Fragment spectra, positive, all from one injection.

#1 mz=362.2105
strong (>30%): 72.0808 [C4H10N+] 86.0964 [C5H12N+] 185.1648 [C10H21N2O+]
medium (5-30%): 150.0583 [C5H12NO2S+] 213.1595 [C11H21N2O2+] 249.1265 [C10H21N2O3S+]
weak (<5%): 87.0997 104.0528 133.0317 186.1683
Result: Ion C16H32N3O4S+, likely [M+H]+ of C16H31N3O4S; structure open. Likely class: Polypeptides. Confidence 1.00. Retention 187 s.
Candidates for C16H31N3O4S [M+H]+, with the chance of each: 0.19 Ile-Val-Met, CCC(C)C(N)C(=O)NC(C(=O)NC(CCSC)C(=O)O)C(C)C; 0.05 Leu-Val-Met, CSCCC(NC(=O)C(NC(=O)C(N)CC(C)C)C(C)C)C(=O)O; 0.04 Val-Ile-Met, CCC(C)C(NC(=O)C(N)C(C)C)C(=O)NC(CCSC)C(=O)O; 0.72 not listed

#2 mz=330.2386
strong (>30%): 72.0808 [C4H10N+] 86.0964 [C5H12N+] 185.1648 [C10H21N2O+]
medium (5-30%): 171.1491 [C9H19N2O+] 213.1596 [C11H21N2O2+] 217.1546 [C10H21N2O3+]
weak (<5%): 118.0863 186.1683
Result: Ion C16H32N3O4+, likely [M+H]+ of C16H31N3O4; structure open. Confidence 0.99. Retention 187 s.
Candidates for C16H31N3O4 [M+H]+, with the chance of each: 0.11 Leu-Val-Val, CC(C)CC(N)C(=O)NC(C(=O)NC(C(=O)O)C(C)C)C(C)C; 0.05 Ile-Val-Val, CCC(C)C(N)C(=O)NC(C(=O)NC(C(=O)O)C(C)C)C(C)C; 0.05 Val-Ile-Val, CCC(C)C(NC(=O)C(N)C(C)C)C(=O)NC(C(=O)O)C(C)C; 0.03 Val-Leu-Val, CC(C)CC(NC(=O)C(N)C(C)C)C(=O)NC(C(=O)O)C(C)C; 0.76 not listed

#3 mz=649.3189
strong (>30%): 70.0652 [C4H8N+] 245.1130 [C10H17N2O5+] 274.1183 [C14H16N3O3+]
medium (5-30%): 86.0964 [C5H12N+] 120.0808 [C8H10N+] 143.1179 [C7H15N2O+] 217.0971 [C12H13N2O2+] 235.1078 [C12H15N2O3+] 292.1289 [C14H18N3O4+] 377.2178
weak (<5%): 148.0603 207.1127 230.1496 [C10H20N3O3+] 246.1170 359.2074
Result: Ion C30H45N6O10+, likely [M+H]+ of C30H44N6O10; structure open. A better scan would help confirm this. Confidence 0.73. Retention 188 s.

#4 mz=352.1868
strong (>30%): 120.0808 [C8H10N+] 205.1182 [C8H17N2O4+] 207.1127 [C11H15N2O2+]
medium (5-30%): 60.0447 [C2H6NO+] 72.0809 [C4H10N+] 118.0863 [C5H12NO2+] 140.0683 159.1127 [C7H15N2O2+] 162.0914 [C10H12NO+] 235.1077 [C12H15N2O3+] 253.1521
weak (<5%): 70.0652 121.0842 150.0519 159.0922 169.0970 187.1080 [C8H15N2O3+] 189.1022
Result: [M+H]+ of C17H25N3O5; probably Phe-Ser-Val, CC(C)C(NC(=O)C(CO)NC(=O)C(N)Cc1ccccc1)C(=O)O or a near isomer. Likely class: Carboxylic acids and derivatives. Confidence 0.75. Retention 188 s.
Candidates for C17H25N3O5 [M+H]+, with the chance of each: 0.75 Phe-Ser-Val, CC(C)C(NC(=O)C(CO)NC(=O)C(N)Cc1ccccc1)C(=O)O; 0.25 not listed

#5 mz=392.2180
strong (>30%): 70.0652 [C4H8N+] 136.0757 [C8H10NO+] 229.1546 [C11H21N2O3+]
medium (5-30%): 233.1286 [C13H17N2O2+] 261.1233 [C14H17N2O3+]
weak (<5%): 86.0965 230.1581
Result: Tentatively Tyr-Pro-Ile, CCC(C)C(NC(=O)C1CCCN1C(=O)C(N)Cc1ccc(O)cc1)C(=O)O or a related isomer (C20H29N3O5, [M+H]+). Confidence 0.53. Retention 189 s.
Candidates for C20H29N3O5 [M+H]+, with the chance of each: 0.19 Tyr-Pro-Ile, CCC(C)C(NC(=O)C1CCCN1C(=O)C(N)Cc1ccc(O)cc1)C(=O)O; 0.18 Tyr-Pro-Leu, CC(C)CC(NC(=O)C1CCCN1C(=O)C(N)Cc1ccc(O)cc1)C(=O)O; 0.63 not listed

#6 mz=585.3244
strong (>30%): 70.0653 [C4H8N+] 86.0965 [C5H12N+] 143.0815 [C6H11N2O2+] 215.1390 [C10H19N2O3+] 258.1083 [C10H16N3O5+]
medium (5-30%): 115.0868 [C5H11N2O+] 201.1234 [C9H17N2O3+]
weak (<5%): 72.0807 169.1339 186.1238 [C8H16N3O2+] 213.0870 216.1429 259.1112 343.1979 [C15H27N4O5+] 355.1607
Result: Ion C26H45N6O9+, likely [M+H]+ of C26H44N6O9; structure open. A better scan would help confirm this. Confidence 0.76. Retention 189 s.

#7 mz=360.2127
strong (>30%): 86.0964 [C5H12N+]
medium (5-30%): 132.1019 [C6H14NO2+] 183.1130 [C9H15N2O2+] 200.1394 [C9H18N3O2+] 201.1234 [C9H17N2O3+] 229.1183 [C10H17N2O4+] 247.1287 [C10H19N2O5+]
weak (<5%): 69.0701 70.0652 87.0998 141.1023 155.1180 201.1423 212.0919
Result: Tentatively Leu-Asp-Ile, CCC(C)C(NC(=O)C(CC(=O)O)NC(=O)C(N)CC(C)C)C(=O)O or a related isomer (C16H29N3O6, [M+H]+). Confidence 0.51. Retention 190 s.
Candidates for C16H29N3O6 [M+H]+, with the chance of each: 0.13 Ile-Asp-Ile, CCC(C)C(N)C(=O)NC(CC(=O)O)C(=O)NC(C(=O)O)C(C)CC; 0.08 Leu-Asp-Ile, CCC(C)C(NC(=O)C(CC(=O)O)NC(=O)C(N)CC(C)C)C(=O)O; 0.06 Ile-Asp-Leu, CCC(C)C(N)C(=O)NC(CC(=O)O)C(=O)NC(CC(C)C)C(=O)O; 0.06 Leu-Asp-Leu, CC(C)CC(N)C(=O)NC(CC(=O)O)C(=O)NC(CC(C)C)C(=O)O; 0.67 not listed

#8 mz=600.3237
strong (>30%): 70.0653 [C4H8N+] 86.0965 [C5H12N+] 199.1076 [C9H15N2O3+] 227.1025 [C10H15N2O4+] 243.1337 [C11H19N2O4+] 356.1450 [C15H22N3O7+]
medium (5-30%): 132.1019 [C6H14NO2+] 136.0757 [C8H10NO+] 155.0813 [C7H11N2O2+] 183.1493 [C10H19N2O+] 211.1439 [C11H19N2O2+] 241.0820 [C10H13N2O5+] 259.0926 [C10H15N2O6+] 268.1651 [C13H22N3O3+] 340.1860 [C16H26N3O5+] 373.2087 [C16H29N4O6+] 469.2293 [C21H33N4O8+] 487.2389 [C21H35N4O9+]
Result: Ion C27H46N5O10+, likely [M+H]+ of C27H45N5O10; structure open. Confidence 0.77. Retention 191 s.
Candidates for C27H45N5O10 [M+H]+, with the chance of each: 0.06 CCC(C)C(NC(=O)C1CCCN1)C(=O)NC(CC(C)C)C(=O)NC(CCC(=O)O)C(=O)NC(CCC(=O)O)C(=O)O; 0.05 CCC(C)C(NC(=O)C1CCCN1C(=O)CCC(N)C(=O)O)C(=O)NC(CC(=O)O)C(=O)NC(C(=O)OC)C(C)CC (in silico); 0.05 CCC(C)C(NC(=O)C(CCC(=O)O)NC(=O)C1CCCN1C(=O)CCC(N)C(=O)O)C(=O)NC(CC(C)C)C(=O)O (in silico); 0.84 not listed

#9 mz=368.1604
strong (>30%): 136.0757 [C8H10NO+] 188.0706 [C11H10NO2+]
medium (5-30%): 86.0964 [C5H12N+] 205.0972 [C11H13N2O2+] 255.1314
weak (<5%): 119.0491 137.0791 159.0916 189.0736 191.0815 211.1050 260.1072 324.1888
Result: [M+H]+ of C20H21N3O4; probably YW dipeptide, NC(Cc1ccc(O)cc1)C(=O)NC(Cc1c[nH]c2ccccc12)C(=O)O or a near isomer. Confidence 0.74. Retention 191 s.
Candidates for C20H21N3O4 [M+H]+, with the chance of each: 0.74 YW dipeptide, NC(Cc1ccc(O)cc1)C(=O)NC(Cc1c[nH]c2ccccc12)C(=O)O; 0.26 not listed

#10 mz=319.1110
strong (>30%): 130.0652 [C9H8N+] 170.0600 [C11H8NO+]
medium (5-30%): 56.0498 [C3H6N+] 61.0109 [C2H5S+] 86.0964 [C5H12N+] 104.0528 [C4H10NS+] 144.0808 [C10H10N+]
weak (<5%): 70.0652 133.0312 160.0757 [C10H10NO+] 171.0634 188.0705 [C11H10NO2+] 225.1026 243.1123 277.1005 319.1108 [C16H19N2O3S+ (precursor)]
Result: Tentative composition C16H19N2O3S+. Confidence 0.68. Retention 191 s.
Candidates for C16H20N2O4S [M+H-H2O]+, with the chance of each: 0.18 CSCCC(NC(=O)C(O)Cc1c[nH]c2ccccc12)C(=O)O (in silico); 0.82 not listed

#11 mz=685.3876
strong (>30%): 70.0652 [C4H8N+] 72.0809 [C4H10N+] 133.0607 [C4H9N2O3+] 155.0815 [C7H11N2O2+] 268.1654 [C13H22N3O3+] 383.1922 400.2188 [C17H30N5O6+]
medium (5-30%): 86.0964 [C5H12N+] 127.0865 [C6H11N2O+] 183.1493 [C10H19N2O+] 187.1075 [C8H15N2O3+] 203.1026 [C8H15N2O4+] 211.1443 [C11H19N2O2+] 240.1707 [C12H22N3O2+] 246.1448 [C10H20N3O4+] 260.1239 [C10H18N3O5+] 269.1691 303.1658 [C12H23N4O5+]
Result: Tentative composition C30H53N8O10+. Confidence 0.52. Retention 192 s.

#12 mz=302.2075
strong (>30%): 86.0964 [C5H12N+] 143.1178 [C7H15N2O+]
medium (5-30%): 75.0553 [C2H7N2O+] 132.1019 [C6H14NO2+] 171.1127 [C8H15N2O2+]
weak (<5%): 144.1215
Result: Tentatively Gly-Leu-Ile, CCC(C)C(NC(=O)C(CC(C)C)NC(=O)CN)C(=O)O or a related isomer (C14H27N3O4, [M+H]+). Confidence 0.50. Retention 193 s.
Candidates for C14H27N3O4 [M+H]+, with the chance of each: 0.17 Gly-Ile-Ile, CCC(C)C(NC(=O)C(NC(=O)CN)C(C)CC)C(=O)O; 0.05 Gly-Leu-Ile, CCC(C)C(NC(=O)C(CC(C)C)NC(=O)CN)C(=O)O; 0.04 Gly-Ile-Leu, CCC(C)C(NC(=O)CN)C(=O)NC(CC(C)C)C(=O)O; 0.74 not listed

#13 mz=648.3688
strong (>30%): 531.3260 [C25H44N6NaO5+] 577.3317 [C26H46N6NaO7+ (C3H5NO lost)] 648.3685 [C29H51N7NaO8+ (precursor)]
medium (5-30%): 308.1581 [C13H23N3NaO4+] 478.2635 [C21H37N5NaO6+] 578.3346
weak (<5%): 70.0653 [C4H8N+] 86.0963 [C5H12N+] 187.1440 [C9H19N2O2+] 203.1033 335.2053 363.2007 379.1967 [C18H27N4O5+] 381.2116 479.2668 532.3303 559.3207 [C26H44N6NaO6+ (C3H7NO2 lost)]
Result: Ion C29H51N7NaO8+, likely [M+Na]+ of C29H51N7O8; structure open. Likely class: Polypeptides. Confidence 0.86. Retention 195 s.

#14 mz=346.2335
strong (>30%): 86.0964 [C5H12N+] 187.1441 [C9H19N2O2+]
medium (5-30%): 74.0601 [C3H8NO+] 87.0997 101.0709 [C4H9N2O+] 199.1805 [C11H23N2O+] 200.1841 215.1387 [C10H19N2O3+]
weak (<5%): 70.0652 [C4H8N+] 72.0809 132.1019 142.1227 143.1178 [C7H15N2O+] 188.1475 233.1494 245.1856
Result: Tentatively Thr-Leu-Ile, CCC(C)C(NC(=O)C(CC(C)C)NC(=O)C(N)C(C)O)C(=O)O or a related isomer (C16H31N3O5, [M+H]+). Likely class: Polypeptides. Confidence 0.52. Retention 196 s.
Candidates for C16H31N3O5 [M+H]+, with the chance of each: 0.13 Thr-Ile-Ile, CCC(C)C(NC(=O)C(NC(=O)C(N)C(C)O)C(C)CC)C(=O)O; 0.07 Thr-Ile-Leu, CCC(C)C(NC(=O)C(N)C(C)O)C(=O)NC(CC(C)C)C(=O)O; 0.05 Thr-Leu-Ile, CCC(C)C(NC(=O)C(CC(C)C)NC(=O)C(N)C(C)O)C(=O)O; 0.75 not listed

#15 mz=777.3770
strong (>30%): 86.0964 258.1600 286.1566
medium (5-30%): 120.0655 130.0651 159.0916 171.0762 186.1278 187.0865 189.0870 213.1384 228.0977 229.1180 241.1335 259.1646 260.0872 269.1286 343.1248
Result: Low-mass fragments fit 171.0762 C7H11N2O3+, 159.0916 C10H11N2+, 130.0651 C9H8N+, 120.0655 C4H10NO3+, 86.0964 C5H12N+. Possible markers: 159.0916 (tryptophan immonium), 86.0964 (leucine or isoleucine immonium). Retention 197 s.

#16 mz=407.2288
strong (>30%): 120.0808 [C8H10N+] 166.0862 [C9H12NO2+] 196.1444 [C10H18N3O+] 197.1284 [C10H17N2O2+] 214.1548 [C10H20N3O2+]
medium (5-30%): 83.0603 [C4H7N2+] 84.0445 [C4H6NO+] 86.0964 [C5H12N+] 101.0709 [C4H9N2O+] 129.0658 [C5H9N2O2+] 169.1335 [C9H17N2O+] 224.1394 [C11H18N3O2+]
weak (<5%): 141.0659 198.1317 225.1225 242.1493 [C11H20N3O3+] 279.1708 389.2195
Result: Tentatively Gln-Leu-Phe, CC(C)CC(NC(=O)C(N)CCC(N)=O)C(=O)NC(Cc1ccccc1)C(=O)O or a related isomer (C20H30N4O5, [M+H]+). Likely class: Polypeptides. Confidence 0.52. Retention 197 s.
Candidates for C20H30N4O5 [M+H]+, with the chance of each: 0.43 Gln-Leu-Phe, CC(C)CC(NC(=O)C(N)CCC(N)=O)C(=O)NC(Cc1ccccc1)C(=O)O; 0.12 Gln-Ile-Phe, CCC(C)C(NC(=O)C(N)CCC(N)=O)C(=O)NC(Cc1ccccc1)C(=O)O; 0.45 not listed

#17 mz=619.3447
strong (>30%): 70.0652 [C4H8N+] 120.0808 [C8H10N+] 165.1023 [C9H13N2O+] 229.1547 [C11H21N2O3+] 231.0974 [C9H15N2O5+] 276.1342 [C14H18N3O3+]
medium (5-30%): 72.0808 [C4H10N+] 86.0965 [C5H12N+] 117.1022 [C5H13N2O+] 211.1076 [C10H15N2O3+] 228.1342 [C10H18N3O3+] 248.1390 [C13H18N3O2+] 259.1075 [C14H15N2O3+] 277.1371 344.1801
weak (<5%): 233.1287 242.0810 [C14H12NO3+] 392.2181
Result: Tentative composition C30H47N6O8+. Confidence 0.56. Retention 198 s.

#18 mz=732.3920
strong (>30%): 70.0653 [C4H8N+] 84.0444 [C4H6NO+] 86.0965 [C5H12N+] 101.0709 [C4H9N2O+] 120.0808 [C8H10N+] 185.1649 [C10H21N2O+] 217.1335 [C13H17N2O+] 245.1285 [C14H17N2O2+] 295.1287 [C14H19N2O5+] 392.1815 [C19H26N3O6+]
medium (5-30%): 72.0809 [C4H10N+] 148.0605 [C5H10NO4+] 208.1080 [C10H14N3O2+] 209.0920 [C10H13N2O3+] 213.1596 [C11H21N2O2+] 228.1344 [C10H18N3O3+] 341.2176 502.2297 [C24H32N5O7+]
Result: Tentative composition C35H54N7O10+. Confidence 0.59. Retention 199 s.
Candidates for C35H53N7O10 [M+H]+, with the chance of each: 0.15 CC(C)CC(N)C(=O)N1CCCC1C(=O)NC(Cc1ccccc1)C(=O)NC(CC(=O)O)C(=O)NC(CCC(N)=O)C(=O)NC(CC(C)C)C(=O)O; 0.85 not listed

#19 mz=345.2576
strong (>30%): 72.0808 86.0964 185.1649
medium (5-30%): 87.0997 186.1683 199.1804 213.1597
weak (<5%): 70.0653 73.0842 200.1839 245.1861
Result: Ion C17H34N3O4+, likely [M+H]+ of C17H33N3O4; structure open. What was isolated is the M+1 isotope of that ion. Confidence 0.76. Retention 200 s.

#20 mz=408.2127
strong (>30%): 86.0964 [C5H12N+] 120.0808 [C8H10N+] 166.0863 [C9H12NO2+] 197.1284 [C10H17N2O2+] 215.1390 [C10H19N2O3+]
medium (5-30%): 84.0444 [C4H6NO+] 102.0551 [C4H8NO2+] 129.0658 [C5H9N2O2+] 170.1177 [C9H16NO2+]
weak (<5%): 69.0702 141.0654 149.0600 216.1416 225.1232 [C11H17N2O3+] 243.1339 279.1705
Result: Tentatively Glu-Ile-Phe, CCC(C)C(NC(=O)C(N)CCC(=O)O)C(=O)NC(Cc1ccccc1)C(=O)O or a related isomer (C20H29N3O6, [M+H]+). Likely class: Polypeptides. Confidence 0.53. Retention 200 s.
Candidates for C20H29N3O6 [M+H]+, with the chance of each: 0.30 Glu-Leu-Phe, CC(C)CC(NC(=O)C(N)CCC(=O)O)C(=O)NC(Cc1ccccc1)C(=O)O; 0.28 Glu-Ile-Phe, CCC(C)C(NC(=O)C(N)CCC(=O)O)C(=O)NC(Cc1ccccc1)C(=O)O; 0.42 not listed

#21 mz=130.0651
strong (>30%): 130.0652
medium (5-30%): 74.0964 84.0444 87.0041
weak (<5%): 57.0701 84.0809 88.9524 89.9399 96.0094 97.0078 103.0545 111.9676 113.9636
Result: Tentative composition C9H8N+. May be an in-source fragment. Retention 203 s.

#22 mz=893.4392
strong (>30%): 86.0964 [C5H12N+] 104.0527 159.0769 [C6H11N2O3+] 189.1232 [C8H17N2O3+] 198.0874 [C8H12N3O3+] 272.1604 [C12H22N3O4+] 416.1595 [C24H22N3O4+] 574.2283
medium (5-30%): 285.1187 290.1166 [C19H16NO2+] 340.1613 [C14H22N5O5+] 353.1810 358.1720 [C14H24N5O6+] 359.1386 [C22H19N2O3+] 371.1921 377.1488 [C22H21N2O4+] 398.1492 [C24H20N3O3+] 556.2184
Result: Ion C44H61N8O12+, likely [2M+H]+ of C22H30N4O6; structure open. Another ion of the same compound would help confirm this. Confidence 0.72. Retention 203 s.

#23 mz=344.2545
strong (>30%): 72.0808 [C4H10N+] 86.0964 [C5H12N+] 185.1648 [C10H21N2O+]
medium (5-30%): 199.1803 [C11H23N2O+] 213.1596 [C11H21N2O2+] 231.1702 [C11H23N2O3+]
weak (<5%): 87.0999 132.1021 186.1687
Result: Tentatively Val-Leu-Ile, CCC(C)C(NC(=O)C(CC(C)C)NC(=O)C(N)C(C)C)C(=O)O or a related isomer (C17H33N3O4, [M+H]+). Confidence 0.52. Retention 206 s.
Candidates for C17H33N3O4 [M+H]+, with the chance of each: 0.06 Val-Ile-Ile, CCC(C)C(NC(=O)C(NC(=O)C(N)C(C)C)C(C)CC)C(=O)O; 0.04 Val-Ile-Leu, CCC(C)C(NC(=O)C(N)C(C)C)C(=O)NC(CC(C)C)C(=O)O; 0.03 Val-Leu-Ile, CCC(C)C(NC(=O)C(CC(C)C)NC(=O)C(N)C(C)C)C(=O)O; 0.87 not listed

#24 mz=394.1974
strong (>30%): 120.0807 [C8H10N+]
medium (5-30%): 86.0964 [C5H12N+] 132.1019 [C6H14NO2+] 191.1178 [C11H15N2O+] 201.1232 [C9H17N2O3+] 217.0970 [C12H13N2O2+] 235.1075 [C12H15N2O3+] 247.1301 263.1024 [C13H15N2O4+]
weak (<5%): 70.0652 121.0843 212.0917 229.1184
Result: Ion C19H28N3O6+, likely [M+H]+ of C19H27N3O6; structure open. Likely class: Polypeptides. Confidence 1.00. Retention 207 s.
Candidates for C19H27N3O6 [M+H]+, with the chance of each: 0.19 Phe-Asp-Ile, CCC(C)C(NC(=O)C(CC(=O)O)NC(=O)C(N)Cc1ccccc1)C(=O)O; 0.13 Phe-Asp-Leu, CC(C)CC(NC(=O)C(CC(=O)O)NC(=O)C(N)Cc1ccccc1)C(=O)O; 0.68 not listed

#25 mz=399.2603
strong (>30%): 70.0652 [C4H8N+] 229.1546 [C11H21N2O3+]
medium (5-30%): 86.0964 [C5H12N+] 143.1179 [C7H15N2O+]
weak (<5%): 171.1129 183.1491 230.1577
Result: Tentatively CCC(C)C(NC(=O)C1CCCN1C(=O)C(NC(=O)C(C)N)C(C)C)C(=O)O or a related isomer (C19H34N4O5, [M+H]+). Confidence 0.52. Retention 207 s.
Candidates for C19H34N4O5 [M+H]+, with the chance of each: 0.36 CCC(C)C(NC(=O)C1CCCN1C(=O)C(NC(=O)C(C)N)C(C)C)C(=O)O; 0.03 CC(C)CC(NC(=O)C1CCCN1C(=O)C(NC(=O)C(C)N)C(C)C)C(=O)O (in silico); 0.61 not listed

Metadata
Study organism: Mammalia
Instrument: Q Exactive
Study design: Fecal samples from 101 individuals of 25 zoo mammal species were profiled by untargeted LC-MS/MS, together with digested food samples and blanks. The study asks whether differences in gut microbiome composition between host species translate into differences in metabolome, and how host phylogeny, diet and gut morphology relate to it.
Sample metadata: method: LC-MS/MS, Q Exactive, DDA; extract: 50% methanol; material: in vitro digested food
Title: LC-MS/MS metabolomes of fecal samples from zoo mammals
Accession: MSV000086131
